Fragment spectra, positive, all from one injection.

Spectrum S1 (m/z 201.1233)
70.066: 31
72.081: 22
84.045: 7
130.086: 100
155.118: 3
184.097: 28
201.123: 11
Ion formula probably C9H17N2O3+. May be an in-source fragment. Estimated probability 0.86. RT = 2.4 min.
Annotated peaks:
  70.066: C4H8N+
  72.081: C4H10N+
  84.045: C4H6NO+
  130.086: C6H12NO2+
  184.097: C9H14NO3+
  201.123: C9H17N2O3+ precursor

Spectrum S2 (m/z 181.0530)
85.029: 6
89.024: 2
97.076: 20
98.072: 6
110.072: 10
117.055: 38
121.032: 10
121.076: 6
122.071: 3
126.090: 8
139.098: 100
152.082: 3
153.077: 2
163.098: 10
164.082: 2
Ion formula probably C6H13O4S+. This spectrum alone may not be enough to confirm it. Much of the strong signal is not assigned to this ion. RT = 2.5 min

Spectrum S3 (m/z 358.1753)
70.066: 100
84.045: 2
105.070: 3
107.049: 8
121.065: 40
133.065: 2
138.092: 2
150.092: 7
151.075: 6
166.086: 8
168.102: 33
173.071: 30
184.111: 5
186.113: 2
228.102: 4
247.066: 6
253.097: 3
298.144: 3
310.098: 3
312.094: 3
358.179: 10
Small ions: 150.092 C9H12NO+, 121.065 C8H9O+, 107.049 C7H7O+. Formula: undetermined. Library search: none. RT = 2.5 min

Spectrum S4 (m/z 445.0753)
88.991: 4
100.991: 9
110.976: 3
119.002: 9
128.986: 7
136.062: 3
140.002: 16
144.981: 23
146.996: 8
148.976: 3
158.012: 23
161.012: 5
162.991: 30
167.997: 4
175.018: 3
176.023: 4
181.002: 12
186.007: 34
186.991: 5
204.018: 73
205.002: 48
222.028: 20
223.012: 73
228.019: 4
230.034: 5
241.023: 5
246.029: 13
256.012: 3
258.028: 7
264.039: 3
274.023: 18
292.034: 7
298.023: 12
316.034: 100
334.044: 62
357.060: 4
Reads as metal adduct ion. Estimated probability 0.61. RT = 2.6 min

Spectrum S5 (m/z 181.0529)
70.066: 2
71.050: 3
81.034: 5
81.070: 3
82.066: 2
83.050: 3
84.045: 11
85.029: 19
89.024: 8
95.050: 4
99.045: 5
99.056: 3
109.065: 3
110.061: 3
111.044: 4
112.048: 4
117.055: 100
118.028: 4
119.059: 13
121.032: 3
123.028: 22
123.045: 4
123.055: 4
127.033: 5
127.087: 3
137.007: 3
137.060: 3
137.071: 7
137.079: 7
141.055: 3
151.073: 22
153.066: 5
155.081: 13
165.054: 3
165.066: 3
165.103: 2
Ion formula probably C6H13O4S+. Estimated probability 0.65. RT = 2.6 min.
Annotated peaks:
  81.034: C5H5O+
  85.029: C4H5O2+
  89.024: C3H5O3+
  95.050: C6H7O+
  99.045: C5H7O2+
  111.044: C6H7O2+
  117.055: C5H9O3+

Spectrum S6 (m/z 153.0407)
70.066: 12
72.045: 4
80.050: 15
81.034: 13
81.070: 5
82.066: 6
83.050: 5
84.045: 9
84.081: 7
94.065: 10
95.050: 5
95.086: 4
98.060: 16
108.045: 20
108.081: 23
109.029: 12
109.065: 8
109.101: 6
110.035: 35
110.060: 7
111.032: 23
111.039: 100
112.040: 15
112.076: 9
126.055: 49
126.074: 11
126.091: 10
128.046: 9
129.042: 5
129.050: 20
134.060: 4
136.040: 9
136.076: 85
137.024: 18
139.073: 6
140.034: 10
Likely formula C5H4N4O2 ([M+H]+, ion C5H5N4O2+). Much of the strong signal is not assigned to this ion. RT = 2.6 min

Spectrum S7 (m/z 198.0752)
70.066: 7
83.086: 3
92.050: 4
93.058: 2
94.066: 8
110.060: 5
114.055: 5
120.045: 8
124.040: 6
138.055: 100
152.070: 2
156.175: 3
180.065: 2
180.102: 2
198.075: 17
Precursor loses C2H4O2 to 138.055. Small ions: 138.055 C7H8NO2+, 124.040 C6H6NO2+, 114.055 C5H8NO2+, 110.060 C6H8NO+, 94.066 C6H8N+. Formula: undetermined. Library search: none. RT = 2.7 min

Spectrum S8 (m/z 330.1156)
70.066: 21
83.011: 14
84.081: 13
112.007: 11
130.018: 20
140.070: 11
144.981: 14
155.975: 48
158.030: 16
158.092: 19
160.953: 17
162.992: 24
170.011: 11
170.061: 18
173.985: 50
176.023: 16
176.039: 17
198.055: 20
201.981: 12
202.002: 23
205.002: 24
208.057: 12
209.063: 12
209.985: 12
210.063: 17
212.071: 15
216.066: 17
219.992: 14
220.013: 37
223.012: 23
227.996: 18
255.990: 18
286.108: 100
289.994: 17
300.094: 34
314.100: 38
Composition C12H21NNaO8+; not identified further. A better scan would help confirm this. Much of the strong signal is not assigned to this ion. RT = 2.7 min

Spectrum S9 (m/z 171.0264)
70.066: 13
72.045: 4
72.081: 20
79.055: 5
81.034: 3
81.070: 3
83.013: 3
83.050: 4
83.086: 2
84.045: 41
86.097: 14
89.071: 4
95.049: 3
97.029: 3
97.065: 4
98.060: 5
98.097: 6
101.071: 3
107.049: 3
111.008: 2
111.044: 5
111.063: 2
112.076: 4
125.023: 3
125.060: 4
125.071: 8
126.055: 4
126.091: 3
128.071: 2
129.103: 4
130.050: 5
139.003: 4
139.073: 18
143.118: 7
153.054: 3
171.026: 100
Formula: undetermined. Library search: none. RT = 2.9 min

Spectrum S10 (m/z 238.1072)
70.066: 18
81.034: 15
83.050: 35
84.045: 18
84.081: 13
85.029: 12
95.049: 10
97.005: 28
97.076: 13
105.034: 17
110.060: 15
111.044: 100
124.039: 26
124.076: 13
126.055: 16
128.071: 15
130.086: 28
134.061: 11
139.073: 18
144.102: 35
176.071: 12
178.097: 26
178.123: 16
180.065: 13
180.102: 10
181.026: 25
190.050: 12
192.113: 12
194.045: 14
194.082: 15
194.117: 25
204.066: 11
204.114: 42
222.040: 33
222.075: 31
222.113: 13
Ion formula probably C12H16NO4+. Estimated probability 0.77. RT = 3.1 min.
Annotated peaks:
  70.066: C4H8N+
  81.034: C5H5O+
  83.050: C5H7O+
  84.045: C4H6NO+
  84.081: C5H10N+
  85.029: C4H5O2+
  95.049: C6H7O+
  105.034: C7H5O+
  110.060: C6H8NO+
  111.044: C6H7O2+
  124.039: C6H6NO2+
  124.076: C7H10NO+
  126.055: C6H8NO2+
  128.071: C6H10NO2+
  130.086: C6H12NO2+
  134.061: C8H8NO+
  176.071: C10H10NO2+
  180.065: C9H10NO3+
  180.102: C10H14NO2+
  190.050: C10H8NO3+
  194.045: C9H8NO4+
  194.082: C10H12NO3+
  204.066: C11H10NO3+

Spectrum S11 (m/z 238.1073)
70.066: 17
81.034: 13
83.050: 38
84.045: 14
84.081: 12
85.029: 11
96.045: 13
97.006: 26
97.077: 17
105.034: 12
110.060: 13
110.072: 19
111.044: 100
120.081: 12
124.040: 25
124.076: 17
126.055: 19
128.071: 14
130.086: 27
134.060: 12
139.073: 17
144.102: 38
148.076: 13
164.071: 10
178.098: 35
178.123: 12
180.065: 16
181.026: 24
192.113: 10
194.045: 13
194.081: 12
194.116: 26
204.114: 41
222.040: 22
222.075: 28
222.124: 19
Ion formula probably C12H16NO4+. Estimated probability 0.77. RT = 3.1 min.
Annotated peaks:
  70.066: C4H8N+
  81.034: C5H5O+
  83.050: C5H7O+
  84.045: C4H6NO+
  84.081: C5H10N+
  85.029: C4H5O2+
  96.045: C5H6NO+
  105.034: C7H5O+
  110.060: C6H8NO+
  111.044: C6H7O2+
  120.081: C8H10N+
  124.040: C6H6NO2+
  124.076: C7H10NO+
  126.055: C6H8NO2+
  128.071: C6H10NO2+
  130.086: C6H12NO2+
  134.060: C8H8NO+
  148.076: C9H10NO+
  164.071: C9H10NO2+
  180.065: C9H10NO3+
  194.045: C9H8NO4+
  194.081: C10H12NO3+

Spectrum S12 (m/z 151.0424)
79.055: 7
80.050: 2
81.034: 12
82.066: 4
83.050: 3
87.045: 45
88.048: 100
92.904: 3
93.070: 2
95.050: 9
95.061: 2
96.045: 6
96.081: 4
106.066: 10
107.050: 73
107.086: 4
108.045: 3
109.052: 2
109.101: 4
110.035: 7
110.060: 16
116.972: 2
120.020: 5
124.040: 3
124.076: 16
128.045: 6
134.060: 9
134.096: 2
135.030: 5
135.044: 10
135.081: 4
Ion formula probably C5H11O3S+. This spectrum alone may not be enough to confirm it. Much of the strong signal is not assigned to this ion. RT = 3.4 min

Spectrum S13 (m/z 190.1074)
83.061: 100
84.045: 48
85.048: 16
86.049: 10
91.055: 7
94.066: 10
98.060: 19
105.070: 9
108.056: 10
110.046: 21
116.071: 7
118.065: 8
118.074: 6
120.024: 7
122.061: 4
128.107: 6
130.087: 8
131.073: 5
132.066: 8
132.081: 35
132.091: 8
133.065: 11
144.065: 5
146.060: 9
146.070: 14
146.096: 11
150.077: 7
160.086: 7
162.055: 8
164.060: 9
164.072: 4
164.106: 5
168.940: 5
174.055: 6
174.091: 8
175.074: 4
Composition C8H16NO4+; not identified further. Much of the strong signal is not assigned to this ion. RT = 3.5 min

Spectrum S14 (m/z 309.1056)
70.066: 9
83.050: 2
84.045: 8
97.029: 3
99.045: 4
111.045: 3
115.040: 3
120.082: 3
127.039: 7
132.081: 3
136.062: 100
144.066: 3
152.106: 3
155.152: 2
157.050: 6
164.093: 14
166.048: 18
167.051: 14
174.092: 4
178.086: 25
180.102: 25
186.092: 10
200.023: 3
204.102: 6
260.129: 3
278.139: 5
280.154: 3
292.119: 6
Ion formula probably C10H13N8O4+. Estimated probability 0.58. RT = 4.1 min.
Annotated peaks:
  70.066: C4H8N+
  84.045: C4H6NO+
  136.062: C5H6N5+
  164.093: C7H10N5+
Structure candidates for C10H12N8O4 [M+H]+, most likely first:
  [N-]=[N+]=NC1(CO)OC(n2cnc3c(N)ncnc32)C(O)C1O (0.38)
  something else (0.62)

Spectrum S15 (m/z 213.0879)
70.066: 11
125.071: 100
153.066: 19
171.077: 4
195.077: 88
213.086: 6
Tentatively O=C(O)CC1NC(=O)C2CCCN2C1=O or a related isomer (C9H12N2O4, [M+H]+). Likely class: Carboxylic acids and derivatives. Estimated probability 0.57. RT = 4.2 min.
Annotated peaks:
  70.066: C4H8N+
  125.071: C6H9N2O+
  153.066: C7H9N2O2+
  195.077: C9H11N2O3+
  213.086: C9H13N2O4+ precursor
Structure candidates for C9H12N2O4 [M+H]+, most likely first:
  O=C(O)CC1NC(=O)C2CCCN2C1=O (0.57)
  something else (0.43)

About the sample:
Instrument: Q Exactive
Sample metadata: run type: medium control; extract: methanol
Title: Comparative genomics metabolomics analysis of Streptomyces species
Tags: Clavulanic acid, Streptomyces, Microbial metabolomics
